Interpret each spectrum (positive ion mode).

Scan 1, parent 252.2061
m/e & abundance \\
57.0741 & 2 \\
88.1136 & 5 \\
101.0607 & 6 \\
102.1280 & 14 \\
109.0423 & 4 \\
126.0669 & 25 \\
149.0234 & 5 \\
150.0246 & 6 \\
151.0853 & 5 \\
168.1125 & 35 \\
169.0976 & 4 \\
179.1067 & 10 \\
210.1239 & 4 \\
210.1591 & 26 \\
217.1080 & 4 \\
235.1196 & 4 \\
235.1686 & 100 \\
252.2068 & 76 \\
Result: Neutral losses: C3H6 to 210.1591. Low-mass fragments fit 102.1280 C6H16N+. Ranked ion formulas (unconfirmed): C14H26N3O+ (55% of fragment height). Eluted at 14.1 min.

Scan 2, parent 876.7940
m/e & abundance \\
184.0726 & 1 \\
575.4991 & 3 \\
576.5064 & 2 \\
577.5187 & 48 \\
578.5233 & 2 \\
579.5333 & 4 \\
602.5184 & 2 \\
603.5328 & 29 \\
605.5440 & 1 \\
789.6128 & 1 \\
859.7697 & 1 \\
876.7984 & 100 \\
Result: Ion formula probably C55H104NO6+. Eluted at 14.2 min.

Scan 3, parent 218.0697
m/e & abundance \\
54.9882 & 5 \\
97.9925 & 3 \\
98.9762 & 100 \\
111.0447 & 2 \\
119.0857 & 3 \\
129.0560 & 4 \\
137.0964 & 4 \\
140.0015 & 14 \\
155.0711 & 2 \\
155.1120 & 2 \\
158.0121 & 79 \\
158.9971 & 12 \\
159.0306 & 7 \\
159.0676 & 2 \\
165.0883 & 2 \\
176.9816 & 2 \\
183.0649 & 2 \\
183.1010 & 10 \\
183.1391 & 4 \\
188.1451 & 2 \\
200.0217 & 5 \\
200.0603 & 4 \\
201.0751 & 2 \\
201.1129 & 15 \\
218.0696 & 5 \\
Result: Likely calcium adduct ion: CaC7H16NO4+. Confidence 0.62. Eluted at 14.9 min.

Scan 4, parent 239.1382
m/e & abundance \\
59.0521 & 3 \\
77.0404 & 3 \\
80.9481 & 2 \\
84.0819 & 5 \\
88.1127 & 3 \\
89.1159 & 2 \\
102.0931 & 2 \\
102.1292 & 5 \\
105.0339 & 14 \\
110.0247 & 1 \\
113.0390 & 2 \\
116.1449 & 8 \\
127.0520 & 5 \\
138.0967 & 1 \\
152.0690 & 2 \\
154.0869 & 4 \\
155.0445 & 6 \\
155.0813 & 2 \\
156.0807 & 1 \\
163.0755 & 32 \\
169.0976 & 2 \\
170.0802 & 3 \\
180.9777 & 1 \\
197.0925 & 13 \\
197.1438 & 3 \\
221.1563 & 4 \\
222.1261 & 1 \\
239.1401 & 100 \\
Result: Neutral losses: C3H6 to 197.0925. Low-mass fragments fit 154.0869 C8H12NO2+, 88.1127 C5H14N+, 84.0819 C5H10N+. Ranked ion formulas (unconfirmed): C12H19N2O3+ (54% of fragment height). Eluted at 14.9 min.

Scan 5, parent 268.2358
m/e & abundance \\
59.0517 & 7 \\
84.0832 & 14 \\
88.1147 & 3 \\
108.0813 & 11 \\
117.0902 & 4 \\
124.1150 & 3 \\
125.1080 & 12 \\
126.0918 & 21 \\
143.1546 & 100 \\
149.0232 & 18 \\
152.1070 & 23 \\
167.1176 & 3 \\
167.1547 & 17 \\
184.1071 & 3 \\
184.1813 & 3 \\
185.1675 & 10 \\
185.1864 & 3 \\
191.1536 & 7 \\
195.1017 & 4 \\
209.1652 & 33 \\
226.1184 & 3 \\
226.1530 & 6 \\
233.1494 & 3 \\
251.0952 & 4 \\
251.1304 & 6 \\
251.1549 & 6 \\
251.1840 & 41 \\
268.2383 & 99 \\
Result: Low-mass fragments fit 143.1546 C8H19N2+. Eluted at 15.2 min.

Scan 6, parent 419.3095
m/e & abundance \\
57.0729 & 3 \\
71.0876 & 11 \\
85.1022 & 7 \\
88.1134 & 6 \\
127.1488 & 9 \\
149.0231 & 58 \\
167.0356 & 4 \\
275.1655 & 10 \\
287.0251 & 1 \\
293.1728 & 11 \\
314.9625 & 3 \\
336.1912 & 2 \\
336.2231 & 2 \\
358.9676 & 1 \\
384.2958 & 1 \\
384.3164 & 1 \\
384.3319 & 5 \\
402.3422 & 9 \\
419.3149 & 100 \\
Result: Low-mass fragments fit 127.1488 C9H19+, 85.1022 C6H13+. Eluted at 15.4 min.

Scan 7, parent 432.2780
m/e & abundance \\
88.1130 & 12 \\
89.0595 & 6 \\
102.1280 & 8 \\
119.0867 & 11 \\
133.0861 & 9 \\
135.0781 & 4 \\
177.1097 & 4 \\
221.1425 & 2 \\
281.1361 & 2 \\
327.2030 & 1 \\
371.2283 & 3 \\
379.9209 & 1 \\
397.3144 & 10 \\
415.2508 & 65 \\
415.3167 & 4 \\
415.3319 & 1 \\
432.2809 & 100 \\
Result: Neutral losses: NH3 to 415.2508. Ranked ion formulas (unconfirmed): C22H42NO5S+ (65% of fragment height). Under C22H42NO5S+: assigned ions: 415.2508 C22H39O5S+, 371.2283 C20H35O4S+, 119.0867 C9H11+. Eluted at 16.0 min.

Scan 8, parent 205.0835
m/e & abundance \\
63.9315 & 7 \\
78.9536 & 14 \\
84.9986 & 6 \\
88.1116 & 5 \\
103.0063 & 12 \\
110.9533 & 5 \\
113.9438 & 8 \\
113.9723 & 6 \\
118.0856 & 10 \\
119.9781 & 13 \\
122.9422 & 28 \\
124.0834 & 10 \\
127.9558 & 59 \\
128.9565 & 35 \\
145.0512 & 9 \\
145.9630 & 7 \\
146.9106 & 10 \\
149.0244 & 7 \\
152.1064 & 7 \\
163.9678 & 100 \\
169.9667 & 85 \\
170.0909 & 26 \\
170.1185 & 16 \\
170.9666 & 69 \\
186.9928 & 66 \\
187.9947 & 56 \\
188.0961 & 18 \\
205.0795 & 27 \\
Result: Low-mass fragments fit 88.1116 C5H14N+. Eluted at 16.3 min.

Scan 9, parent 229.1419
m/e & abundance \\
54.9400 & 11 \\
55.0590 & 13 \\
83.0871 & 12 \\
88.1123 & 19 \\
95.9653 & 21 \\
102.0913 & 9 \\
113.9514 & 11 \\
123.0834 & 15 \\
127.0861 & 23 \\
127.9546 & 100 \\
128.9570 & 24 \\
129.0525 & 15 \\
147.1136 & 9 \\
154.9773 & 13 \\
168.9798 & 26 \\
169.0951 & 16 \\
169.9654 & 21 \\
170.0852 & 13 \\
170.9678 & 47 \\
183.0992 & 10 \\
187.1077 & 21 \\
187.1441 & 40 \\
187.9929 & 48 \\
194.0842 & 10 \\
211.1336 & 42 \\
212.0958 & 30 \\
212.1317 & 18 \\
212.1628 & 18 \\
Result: Low-mass fragments fit 88.1123 C5H14N+. Eluted at 16.9 min.

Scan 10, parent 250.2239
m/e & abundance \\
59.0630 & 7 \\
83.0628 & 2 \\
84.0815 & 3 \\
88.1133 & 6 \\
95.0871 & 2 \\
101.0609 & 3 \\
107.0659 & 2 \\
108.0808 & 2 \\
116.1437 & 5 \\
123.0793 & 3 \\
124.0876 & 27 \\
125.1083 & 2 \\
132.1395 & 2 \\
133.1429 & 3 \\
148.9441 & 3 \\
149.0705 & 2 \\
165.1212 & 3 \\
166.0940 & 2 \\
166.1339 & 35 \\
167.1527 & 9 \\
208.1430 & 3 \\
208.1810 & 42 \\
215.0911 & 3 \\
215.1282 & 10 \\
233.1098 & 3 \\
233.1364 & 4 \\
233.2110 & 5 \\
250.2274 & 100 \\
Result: Low-mass fragments fit 116.1437 C7H18N+. Eluted at 17.3 min.

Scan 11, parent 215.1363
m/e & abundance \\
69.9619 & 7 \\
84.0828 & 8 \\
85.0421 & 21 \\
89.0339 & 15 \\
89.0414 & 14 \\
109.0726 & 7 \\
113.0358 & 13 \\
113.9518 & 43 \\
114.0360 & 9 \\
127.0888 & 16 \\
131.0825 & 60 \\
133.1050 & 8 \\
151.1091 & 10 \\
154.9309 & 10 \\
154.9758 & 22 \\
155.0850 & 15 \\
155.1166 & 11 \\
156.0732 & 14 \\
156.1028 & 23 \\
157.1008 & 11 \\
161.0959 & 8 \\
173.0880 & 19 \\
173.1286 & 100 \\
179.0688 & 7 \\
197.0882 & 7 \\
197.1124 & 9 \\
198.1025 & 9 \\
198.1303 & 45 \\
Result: Neutral losses: C2H4O2 to 155.1166. Eluted at 18.0 min.

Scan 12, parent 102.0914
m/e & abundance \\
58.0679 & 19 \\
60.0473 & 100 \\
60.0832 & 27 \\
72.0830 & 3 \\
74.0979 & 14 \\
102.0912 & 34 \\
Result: Ion formula probably C5H12NO+. Eluted at 18.0 min.

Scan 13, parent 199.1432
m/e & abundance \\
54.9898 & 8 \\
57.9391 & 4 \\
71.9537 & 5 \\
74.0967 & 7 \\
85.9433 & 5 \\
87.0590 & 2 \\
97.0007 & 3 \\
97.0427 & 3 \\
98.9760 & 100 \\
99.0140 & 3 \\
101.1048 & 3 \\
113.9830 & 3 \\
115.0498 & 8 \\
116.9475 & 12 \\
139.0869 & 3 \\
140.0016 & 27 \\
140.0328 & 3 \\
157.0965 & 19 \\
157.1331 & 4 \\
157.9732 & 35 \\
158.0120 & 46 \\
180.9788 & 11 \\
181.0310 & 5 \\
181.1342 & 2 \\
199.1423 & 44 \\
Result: Neutral losses: C3H6 to 157.0965. Low-mass fragments fit 115.0498 C4H7N2O2+, 74.0967 C4H12N+. Eluted at 18.1 min.

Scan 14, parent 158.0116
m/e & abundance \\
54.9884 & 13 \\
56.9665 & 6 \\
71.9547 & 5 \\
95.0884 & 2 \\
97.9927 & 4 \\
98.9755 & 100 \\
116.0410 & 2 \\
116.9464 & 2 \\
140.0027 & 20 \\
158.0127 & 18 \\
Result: Likely inorganic or metal-containing ion. Confidence 0.80. Eluted at 18.3 min.

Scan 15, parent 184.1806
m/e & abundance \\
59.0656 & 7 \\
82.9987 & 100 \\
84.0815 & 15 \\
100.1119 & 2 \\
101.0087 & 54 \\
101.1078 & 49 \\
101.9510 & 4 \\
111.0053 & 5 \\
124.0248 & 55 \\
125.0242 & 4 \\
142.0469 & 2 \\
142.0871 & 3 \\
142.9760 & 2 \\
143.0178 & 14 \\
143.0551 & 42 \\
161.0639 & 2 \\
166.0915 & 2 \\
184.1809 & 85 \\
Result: The ion is C10H22N3+. This ion alone may not settle the call. Some main peaks are unassigned, so the spectrum may be mixed. Eluted at 18.4 min.

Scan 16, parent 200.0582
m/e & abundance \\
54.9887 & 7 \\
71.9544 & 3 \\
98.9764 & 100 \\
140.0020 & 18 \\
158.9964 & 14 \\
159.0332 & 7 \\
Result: Likely calcium adduct ion: CaC7H14NO3+. Confidence 0.58. Eluted at 18.5 min.

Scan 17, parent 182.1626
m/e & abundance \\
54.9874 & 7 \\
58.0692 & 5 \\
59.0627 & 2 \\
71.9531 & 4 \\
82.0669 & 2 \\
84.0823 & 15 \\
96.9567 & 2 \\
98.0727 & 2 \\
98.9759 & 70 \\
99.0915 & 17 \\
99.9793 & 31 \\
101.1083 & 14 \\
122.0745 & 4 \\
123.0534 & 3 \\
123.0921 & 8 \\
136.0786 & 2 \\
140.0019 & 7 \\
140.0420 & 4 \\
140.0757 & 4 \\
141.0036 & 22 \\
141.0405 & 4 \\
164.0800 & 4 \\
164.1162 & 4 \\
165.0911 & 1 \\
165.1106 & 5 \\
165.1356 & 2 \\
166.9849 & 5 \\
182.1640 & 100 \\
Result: Low-mass fragments fit 101.1083 C5H13N2+. Eluted at 18.8 min.

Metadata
Method: positive mode
Run type: pooled QC
Study: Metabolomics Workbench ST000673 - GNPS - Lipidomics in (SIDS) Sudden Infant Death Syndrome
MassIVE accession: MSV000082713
